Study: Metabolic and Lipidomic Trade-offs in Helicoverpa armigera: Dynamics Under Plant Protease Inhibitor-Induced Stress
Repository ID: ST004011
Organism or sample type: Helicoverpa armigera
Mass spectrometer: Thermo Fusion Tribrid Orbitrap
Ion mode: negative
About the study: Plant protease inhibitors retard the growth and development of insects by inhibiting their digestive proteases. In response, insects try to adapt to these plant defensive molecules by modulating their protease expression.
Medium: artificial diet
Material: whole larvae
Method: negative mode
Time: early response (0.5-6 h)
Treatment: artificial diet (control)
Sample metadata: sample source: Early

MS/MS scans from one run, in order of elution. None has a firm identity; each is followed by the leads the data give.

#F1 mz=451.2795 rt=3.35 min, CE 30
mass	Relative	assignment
95.9298	5
127.0510	21	C5H7N2O2-
145.0618	25	C5H9N2O3-
215.1650	5	C12H23O3-
321.0252	4
321.2909	16	C20H37N2O- (loss of C2H3NaO5)
339.2704	4
339.3013	6	C20H39N2O2- (loss of C2HNaO4)
365.2799	11
383.2914	100	C21H39N2O4- (loss of CHNaO2)
Call: Likely Gln-C16:0, CCCCCCCCCCCCCCCC(=O)NC(CCC(N)=O)C(=O)O or a close isomer (C21H40N2O4, [M-H+HCOONa]-). This ion alone may not settle the call.

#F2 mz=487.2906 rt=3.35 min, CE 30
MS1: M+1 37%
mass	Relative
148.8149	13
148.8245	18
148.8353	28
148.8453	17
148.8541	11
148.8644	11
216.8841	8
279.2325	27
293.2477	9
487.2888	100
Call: Best ion formula, uncertain: C25H43O9-. A better scan would help confirm this.

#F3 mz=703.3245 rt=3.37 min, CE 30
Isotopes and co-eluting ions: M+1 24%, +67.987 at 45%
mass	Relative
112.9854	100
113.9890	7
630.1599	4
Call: Tentative formulas, best first: C40H46ClF2N4O3- (82% of fragment height). Top candidate: [M-H]- of C40H47ClF2N4O3. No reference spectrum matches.

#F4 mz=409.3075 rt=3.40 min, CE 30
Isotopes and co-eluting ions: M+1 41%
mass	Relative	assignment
127.0511	100	C5H7N2O2-
128.0352	12	C5H6NO3-
145.0616	90	C5H9N2O3-
152.9958	12
280.2644	20	C18H34NO- (loss of C5H7NO3)
347.3068	91	C22H39N2O- (loss of CH2O3)
347.3304	6
365.3181	9	C22H41N2O2- (loss of CO2)
391.2962	7	C23H39N2O3- (loss of H2O)
409.3070	80	C23H41N2O4- precursor
Call: Tentatively the lipid FA 18:1 amide of glutamine (C23H42N2O4, [M-H]-).

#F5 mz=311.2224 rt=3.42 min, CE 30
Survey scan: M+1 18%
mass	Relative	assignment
139.1122	18	C9H15O- (loss of C9H16O3)
146.9608	57
171.1022	45	C9H15O3- (loss of C9H16O)
174.9559	83
186.2291	15
197.1176	15	C11H17O3- (loss of C7H14O)
211.1339	33	C12H19O3- (loss of C6H12O)
274.1846	16
293.2125	84	C18H29O3- (loss of H2O)
311.2234	100	C18H31O4- precursor
Call: Best ion formula, uncertain: C18H31O4-.

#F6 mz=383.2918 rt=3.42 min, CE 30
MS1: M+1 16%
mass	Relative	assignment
101.0719	5	C4H9N2O-
109.0404	5	C5H5N2O-
127.0512	99	C5H7N2O2-
128.0352	13	C5H6NO3-
145.0616	91	C5H9N2O3-
254.2488	27	C16H32NO- (loss of C5H7NO3)
321.2909	100	C20H37N2O- (loss of CH2O3)
339.3016	9	C20H39N2O2- (loss of CO2)
365.2807	10	C21H37N2O3- (loss of H2O)
383.2914	70	C21H39N2O4- precursor
Call: Likely Gln-C16:0, CCCCCCCCCCCCCCCC(=O)NC(CCC(N)=O)C(=O)O or a close isomer (C21H40N2O4, [M-H]-). Class: Carboxylic acids and derivatives.
Possible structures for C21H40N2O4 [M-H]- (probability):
Gln-C16:0, CCCCCCCCCCCCCCCC(=O)NC(CCC(N)=O)C(=O)O 86%
other 14%

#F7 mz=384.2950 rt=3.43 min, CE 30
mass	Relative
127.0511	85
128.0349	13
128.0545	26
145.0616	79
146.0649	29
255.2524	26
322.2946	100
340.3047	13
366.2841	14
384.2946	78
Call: Composition C21H39N2O4-; not identified further. The selected precursor is its M+1 isotope peak.

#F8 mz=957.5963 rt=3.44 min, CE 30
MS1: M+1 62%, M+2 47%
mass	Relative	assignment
281.2484	100	C18H33O2-
478.2940	14
Call: Best ion formula, uncertain: C46H91N2O14P2-. Class: Glycerophospholipids.

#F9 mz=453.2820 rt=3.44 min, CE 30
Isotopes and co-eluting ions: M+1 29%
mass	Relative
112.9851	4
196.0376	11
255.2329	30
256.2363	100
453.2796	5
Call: Composition C21H43NO7P-; not identified further. The selected precursor is its M+1 isotope peak.

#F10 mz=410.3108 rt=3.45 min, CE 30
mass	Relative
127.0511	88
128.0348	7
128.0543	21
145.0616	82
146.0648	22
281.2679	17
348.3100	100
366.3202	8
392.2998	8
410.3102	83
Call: Composition C23H41N2O4-; not identified further. Class: Carboxylic acids and derivatives. The selected precursor is its M+1 isotope peak.

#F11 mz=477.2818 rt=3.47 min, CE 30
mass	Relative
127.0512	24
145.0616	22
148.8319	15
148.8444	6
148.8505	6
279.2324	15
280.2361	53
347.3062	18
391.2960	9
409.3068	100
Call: Composition C23H43NO7P-; not identified further. The selected precursor is its M+1 isotope peak. The spectrum may be mixed.

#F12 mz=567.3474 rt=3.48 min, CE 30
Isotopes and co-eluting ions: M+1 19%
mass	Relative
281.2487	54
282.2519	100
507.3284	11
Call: Best ion formula, uncertain: C27H53NO9P-. The selected precursor is its M+1 isotope peak.

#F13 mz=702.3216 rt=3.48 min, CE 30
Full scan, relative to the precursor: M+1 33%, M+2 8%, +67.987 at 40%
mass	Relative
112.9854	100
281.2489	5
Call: Formula: undetermined. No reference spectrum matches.

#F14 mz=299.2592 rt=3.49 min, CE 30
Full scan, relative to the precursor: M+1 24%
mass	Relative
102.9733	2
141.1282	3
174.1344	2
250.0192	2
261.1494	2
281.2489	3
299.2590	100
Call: Composition C18H35O3-; not identified further.

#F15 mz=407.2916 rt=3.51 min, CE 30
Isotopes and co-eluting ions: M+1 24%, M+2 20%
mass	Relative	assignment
80.0199	7
109.0402	9	C5H5N2O-
127.0512	100	C5H7N2O2-
145.0616	94	C5H9N2O3-
228.9561	7
278.2490	15	C18H32NO- (loss of C5H7NO3)
283.7950	7
345.2906	81	C22H37N2O- (loss of CH2O3)
389.2806	11	C23H37N2O3- (loss of H2O)
407.2912	71	C23H39N2O4- precursor
Call: Likely formula C23H40N2O4 ([M-H]-, ion C23H39N2O4-). Class: Carboxylic acids and derivatives.
